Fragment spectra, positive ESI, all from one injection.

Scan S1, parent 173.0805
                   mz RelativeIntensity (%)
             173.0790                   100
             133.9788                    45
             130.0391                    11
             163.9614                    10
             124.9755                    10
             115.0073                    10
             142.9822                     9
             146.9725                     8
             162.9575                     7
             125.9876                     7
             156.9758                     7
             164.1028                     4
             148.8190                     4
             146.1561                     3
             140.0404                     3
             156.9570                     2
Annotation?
Ion formula probably C6H14NaO4+. Another ion of the same compound would help confirm this. RT 104 s.

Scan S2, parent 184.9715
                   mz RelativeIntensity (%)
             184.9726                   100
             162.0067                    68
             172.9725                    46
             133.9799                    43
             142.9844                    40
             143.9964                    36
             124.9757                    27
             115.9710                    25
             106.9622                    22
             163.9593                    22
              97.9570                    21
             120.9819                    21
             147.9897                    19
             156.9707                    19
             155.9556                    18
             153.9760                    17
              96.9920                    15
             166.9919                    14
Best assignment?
Reads as inorganic or metal-containing ion. A better scan would help confirm this. RT 74 s.

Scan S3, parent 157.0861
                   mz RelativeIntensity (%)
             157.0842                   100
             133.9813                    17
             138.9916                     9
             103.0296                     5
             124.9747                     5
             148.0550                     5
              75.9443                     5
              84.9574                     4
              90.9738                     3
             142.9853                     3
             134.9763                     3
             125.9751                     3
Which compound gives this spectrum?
Reads as inorganic or metal-containing ion. A better scan would help confirm this. RT 89 s.

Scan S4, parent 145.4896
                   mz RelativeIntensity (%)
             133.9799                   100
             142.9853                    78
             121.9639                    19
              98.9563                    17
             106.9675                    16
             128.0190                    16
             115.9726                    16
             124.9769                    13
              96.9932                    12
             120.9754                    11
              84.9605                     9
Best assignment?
Reads as inorganic or metal-containing ion. RT 98 s.

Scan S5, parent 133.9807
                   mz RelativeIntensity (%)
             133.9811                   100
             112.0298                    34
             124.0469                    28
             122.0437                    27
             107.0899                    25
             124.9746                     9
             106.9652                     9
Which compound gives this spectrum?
Reads as inorganic or metal-containing ion. A better scan would help confirm this. RT 102 s.

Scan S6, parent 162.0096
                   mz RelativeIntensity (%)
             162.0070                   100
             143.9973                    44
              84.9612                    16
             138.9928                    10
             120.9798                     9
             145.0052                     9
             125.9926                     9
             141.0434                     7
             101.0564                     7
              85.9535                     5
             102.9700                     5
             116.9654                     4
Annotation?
Reads as inorganic or metal-containing ion. A better scan would help confirm this. RT 106 s.

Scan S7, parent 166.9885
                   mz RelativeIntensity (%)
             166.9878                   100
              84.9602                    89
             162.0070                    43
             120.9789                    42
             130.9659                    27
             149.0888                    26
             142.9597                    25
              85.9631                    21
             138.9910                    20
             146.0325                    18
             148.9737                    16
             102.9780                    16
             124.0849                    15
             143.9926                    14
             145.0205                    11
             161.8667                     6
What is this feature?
Reads as inorganic or metal-containing ion. A better scan would help confirm this. RT 112 s.

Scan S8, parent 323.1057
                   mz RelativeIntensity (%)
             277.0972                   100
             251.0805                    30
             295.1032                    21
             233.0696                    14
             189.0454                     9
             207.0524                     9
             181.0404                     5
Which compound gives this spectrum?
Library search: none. Tentative formulas, best first: C18H15N2O4+ (62% of fragment height). RT 109 s.

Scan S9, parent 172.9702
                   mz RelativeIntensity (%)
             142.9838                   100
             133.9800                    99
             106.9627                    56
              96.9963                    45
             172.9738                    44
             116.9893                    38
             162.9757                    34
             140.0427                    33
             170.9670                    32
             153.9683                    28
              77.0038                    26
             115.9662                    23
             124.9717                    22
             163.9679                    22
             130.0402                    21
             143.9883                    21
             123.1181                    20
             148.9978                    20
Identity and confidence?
Reads as inorganic or metal-containing ion. A better scan would help confirm this. RT 104 s.

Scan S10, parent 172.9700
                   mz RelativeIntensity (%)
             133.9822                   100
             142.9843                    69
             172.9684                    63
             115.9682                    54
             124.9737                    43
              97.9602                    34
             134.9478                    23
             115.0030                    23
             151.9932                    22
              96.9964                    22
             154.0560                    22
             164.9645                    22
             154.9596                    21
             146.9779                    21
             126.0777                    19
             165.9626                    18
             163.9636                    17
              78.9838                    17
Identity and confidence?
Reads as inorganic or metal-containing ion. A better scan would help confirm this. RT 80 s.

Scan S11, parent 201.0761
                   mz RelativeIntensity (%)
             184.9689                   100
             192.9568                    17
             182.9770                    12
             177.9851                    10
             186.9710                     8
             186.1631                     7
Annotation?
Reads as inorganic or metal-containing ion. A better scan would help confirm this. RT 99 s.

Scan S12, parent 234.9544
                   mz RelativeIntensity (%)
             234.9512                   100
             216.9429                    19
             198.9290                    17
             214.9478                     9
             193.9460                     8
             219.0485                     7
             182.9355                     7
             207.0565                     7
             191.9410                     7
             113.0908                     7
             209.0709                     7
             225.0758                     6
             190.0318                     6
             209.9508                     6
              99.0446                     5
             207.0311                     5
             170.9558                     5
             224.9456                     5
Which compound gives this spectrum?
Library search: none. No confident formula. Precursor loses H2O to 216.9429, HF to 214.9478. RT 95 s.

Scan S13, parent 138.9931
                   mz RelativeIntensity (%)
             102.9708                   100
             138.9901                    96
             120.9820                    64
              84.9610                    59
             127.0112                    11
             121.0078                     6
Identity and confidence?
Reads as calcium adduct ion (CaCH7O5+). RT 73 s.

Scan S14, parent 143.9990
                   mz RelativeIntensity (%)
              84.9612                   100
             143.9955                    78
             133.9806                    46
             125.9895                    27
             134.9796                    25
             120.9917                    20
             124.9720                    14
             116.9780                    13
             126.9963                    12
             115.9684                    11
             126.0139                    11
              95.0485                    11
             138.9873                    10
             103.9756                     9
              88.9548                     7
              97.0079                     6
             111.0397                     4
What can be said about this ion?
Reads as inorganic or metal-containing ion. RT 106 s.

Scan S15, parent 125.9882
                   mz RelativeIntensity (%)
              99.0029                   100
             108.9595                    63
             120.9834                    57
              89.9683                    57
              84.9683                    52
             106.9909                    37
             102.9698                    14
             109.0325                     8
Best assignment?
Ion formula probably C3H6Cl2N+. A better scan would help confirm this. RT 106 s.

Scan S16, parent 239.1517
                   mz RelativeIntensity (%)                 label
             239.1497                   100           precursor
             133.0847                    30 C6H13O3+ (*CCOCCOCCO)
              89.0590                    25   C4H9O2+ (*CCOCCO)
             177.1122                    23 C8H17O4+ (*CCOCCOCCOCCO)
             195.1242                     8 C8H19O5+ (C2H4O lost)
             223.9495                     7
             205.9621                     7
             107.0634                     6
              89.0884                     5
             194.9063                     5
             134.0936                     5
             182.9349                     5
             211.0226                     5
             219.0743                     4
             227.0722                     4
             231.9255                     4
             203.0609                     4
             212.9216                     4
What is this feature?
Likely pentaethylene glycol, OCCOCCOCCOCCOCCO (C10H22O6, [M+H]+). Class: Organooxygen compounds. A better scan would help confirm this. RT 100 s.
Structure candidates for C10H22O6 [M+H]+, most likely first: 0.85 pentaethylene glycol, OCCOCCOCCOCCOCCO | 0.15 not listed

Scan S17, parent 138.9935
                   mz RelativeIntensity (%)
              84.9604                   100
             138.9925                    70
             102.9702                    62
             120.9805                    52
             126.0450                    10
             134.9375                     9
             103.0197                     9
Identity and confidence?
Reads as calcium adduct ion (CaCH7O5+). RT 104 s.

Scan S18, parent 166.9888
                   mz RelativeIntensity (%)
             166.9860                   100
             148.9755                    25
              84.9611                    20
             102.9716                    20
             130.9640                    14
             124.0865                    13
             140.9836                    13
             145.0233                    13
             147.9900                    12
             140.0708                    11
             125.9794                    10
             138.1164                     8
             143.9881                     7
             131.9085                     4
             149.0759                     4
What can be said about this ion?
Reads as inorganic or metal-containing ion. A better scan would help confirm this. RT 73 s.

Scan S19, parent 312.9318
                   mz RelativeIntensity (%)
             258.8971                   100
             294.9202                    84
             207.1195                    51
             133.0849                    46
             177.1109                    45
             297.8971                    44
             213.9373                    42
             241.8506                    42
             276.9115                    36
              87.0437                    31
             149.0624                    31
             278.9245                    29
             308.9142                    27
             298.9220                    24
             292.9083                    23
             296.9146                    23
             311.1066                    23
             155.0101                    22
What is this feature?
Reads as inorganic or metal-containing ion. A better scan would help confirm this. RT 114 s.

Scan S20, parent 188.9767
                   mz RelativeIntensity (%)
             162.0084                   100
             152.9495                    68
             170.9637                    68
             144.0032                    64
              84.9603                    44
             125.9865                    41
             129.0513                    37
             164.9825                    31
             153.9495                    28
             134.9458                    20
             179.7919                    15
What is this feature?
Reads as inorganic or metal-containing ion. RT 95 s.

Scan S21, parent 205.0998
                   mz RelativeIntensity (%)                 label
             188.0715                   100 C11H10NO2+ (NH3 lost)
             188.9737                    14
             146.0604                    13 C9H8NO+ (C2H5NO lost)
             189.0736                     7
             170.9619                     6
             159.0941                     5
             186.9629                     5
             170.0585                     4 C11H8NO+ (H2O + NH3 lost)
             164.9619                     4
Best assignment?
Tentatively Tryptophan, NC(Cc1c[nH]c2ccccc12)C(=O)O (C11H12N2O2, [M+H]+). A better scan would help confirm this. RT 78 s.
Structure candidates for C11H12N2O2 [M+H]+, most likely first: 0.68 Tryptophan, NC(Cc1c[nH]c2ccccc12)C(=O)O | 0.32 not listed

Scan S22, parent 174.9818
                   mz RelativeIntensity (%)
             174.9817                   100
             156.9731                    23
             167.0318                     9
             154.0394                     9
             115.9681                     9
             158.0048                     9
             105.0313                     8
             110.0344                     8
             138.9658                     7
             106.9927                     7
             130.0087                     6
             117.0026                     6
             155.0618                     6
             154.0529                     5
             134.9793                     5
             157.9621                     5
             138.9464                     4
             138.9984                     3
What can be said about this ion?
Reads as inorganic or metal-containing ion. A better scan would help confirm this. RT 88 s.

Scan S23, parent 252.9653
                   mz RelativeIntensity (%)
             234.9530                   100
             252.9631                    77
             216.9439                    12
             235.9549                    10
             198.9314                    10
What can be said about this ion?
Reads as inorganic or metal-containing ion. RT 82 s.

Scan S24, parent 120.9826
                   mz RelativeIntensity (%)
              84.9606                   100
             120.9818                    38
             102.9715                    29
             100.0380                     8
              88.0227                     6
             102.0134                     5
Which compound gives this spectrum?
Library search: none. No confident formula. Precursor loses H2O to 102.9715, 2 H2O to 84.9606. RT 108 s.

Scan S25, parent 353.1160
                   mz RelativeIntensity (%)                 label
             307.1080                   100 C18H15N2O3+ (CH2O2 lost)
             263.0812                    33 C16H11N2O2+ (C3H6O3 lost)
             308.1071                    25
             308.9090                     7
             289.1065                     6
             281.0878                     6
             260.9501                     6
             171.0314                     5
             240.9291                     5
             306.8712                     5
             309.0018                     4
             275.0879                     4
             260.0392                     4
             219.0549                     4
             263.2088                     4
             337.8885                     4
             175.0303                     4
             238.0674                     4
Best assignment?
Ion formula probably C19H17N2O5+. A better scan would help confirm this. RT 87 s.

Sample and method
Source: Homo sapiens
MS platform: maXis
Preparation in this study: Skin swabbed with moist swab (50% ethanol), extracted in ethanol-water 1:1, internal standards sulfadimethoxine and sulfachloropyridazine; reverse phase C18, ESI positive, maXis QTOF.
Extract: ethanol-water 1:1
Method: C18 reverse phase, ESI positive, maXis
Material: facial skin swab
Clinical group: healthy
Title: Shiseido skin samples
